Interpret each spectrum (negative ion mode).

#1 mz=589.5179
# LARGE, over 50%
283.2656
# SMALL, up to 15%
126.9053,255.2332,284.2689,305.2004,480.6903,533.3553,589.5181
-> Ion formula C36H70NaO4-; adduct and structure open. Another ion of the same compound would help confirm this. The spectrum may be mixed. It comes off at 598 s.

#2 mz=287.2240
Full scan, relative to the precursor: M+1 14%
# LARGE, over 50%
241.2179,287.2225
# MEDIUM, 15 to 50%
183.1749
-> Best ion formula, uncertain: C16H31O4-. It comes off at 397 s.

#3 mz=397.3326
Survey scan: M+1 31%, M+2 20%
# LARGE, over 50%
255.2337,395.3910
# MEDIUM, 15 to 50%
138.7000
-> C24H45O4-; most likely C24H46O4 as [M-H]-. No structure assigned. This scan alone may not settle the call. It comes off at 628 s.
Possible structures for C24H46O4 [M-H]- (probability): 6-(2-methylheptadecan-9-yloxy)-6-oxohexanoic acid, CCCCCCCCC(CCCCCCC(C)C)OC(=O)CCCCC(=O)O, p=0.10; 6-(2,15-dimethylhexadecan-8-yloxy)-6-oxohexanoic acid, CC(C)CCCCCCC(CCCCCC(C)C)OC(=O)CCCCC(=O)O, p=0.08; 6-octadecan-9-yloxy-6-oxohexanoic acid, CCCCCCCCCC(CCCCCCCC)OC(=O)CCCCC(=O)O, p=0.07; 6-(2-methylheptadecan-7-yloxy)-6-oxohexanoic acid, CCCCCCCCCCC(CCCCC(C)C)OC(=O)CCCCC(=O)O, p=0.06; 6-octadecan-5-yloxy-6-oxohexanoic acid, CCCCCCCCCCCCCC(CCCC)OC(=O)CCCCC(=O)O, p=0.06; none of these, p=0.63

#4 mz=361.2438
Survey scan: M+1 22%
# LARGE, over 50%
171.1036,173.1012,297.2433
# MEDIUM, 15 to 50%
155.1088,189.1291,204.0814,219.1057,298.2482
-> Best ion formula, uncertain: C19H37O4S-. This scan alone may not settle the call. It comes off at 365 s.

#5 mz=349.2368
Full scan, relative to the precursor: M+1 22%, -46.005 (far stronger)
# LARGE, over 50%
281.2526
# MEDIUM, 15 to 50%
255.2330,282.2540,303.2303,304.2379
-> Ion formula C19H34NaO4-; adduct and structure open. Another ion of the same compound would help confirm this. It comes off at 550 s.

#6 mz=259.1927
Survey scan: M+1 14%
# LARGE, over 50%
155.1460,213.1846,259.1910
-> Ion formula C14H27O4-; adduct and structure open. This scan alone may not settle the call. It comes off at 360 s.

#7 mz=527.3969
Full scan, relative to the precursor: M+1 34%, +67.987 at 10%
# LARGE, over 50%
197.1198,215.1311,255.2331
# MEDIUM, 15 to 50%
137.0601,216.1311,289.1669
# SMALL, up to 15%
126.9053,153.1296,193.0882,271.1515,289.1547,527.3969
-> Ion formula C30H55O7-; adduct and structure open. This scan alone may not settle the call. It comes off at 591 s.

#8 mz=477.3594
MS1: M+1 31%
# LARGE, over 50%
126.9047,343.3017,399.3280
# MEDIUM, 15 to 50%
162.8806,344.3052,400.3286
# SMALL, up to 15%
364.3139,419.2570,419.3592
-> Best ion formula, uncertain: C29H49O5-. Another ion of the same compound would help confirm this. It comes off at 638 s.

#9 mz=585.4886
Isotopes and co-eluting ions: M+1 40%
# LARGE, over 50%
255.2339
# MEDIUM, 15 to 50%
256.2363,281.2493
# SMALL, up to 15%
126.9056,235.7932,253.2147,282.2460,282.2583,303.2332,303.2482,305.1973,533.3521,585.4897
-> Best ion formula, uncertain: C36H66NaO4-. Another ion of the same compound would help confirm this. It comes off at 552 s.

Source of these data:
Organism: Asparagopsis taxiformis
Instrument: Bruker timsTOF
Material: gametophyte thalli
Time: Spring
Sampling year: 2023
Sample metadata: sample source: sample; fractiontype: B'; chromatography: Reversed phase; Phenomenex Kinetex C18 (50 x 2.1mm,1.7um)
Study: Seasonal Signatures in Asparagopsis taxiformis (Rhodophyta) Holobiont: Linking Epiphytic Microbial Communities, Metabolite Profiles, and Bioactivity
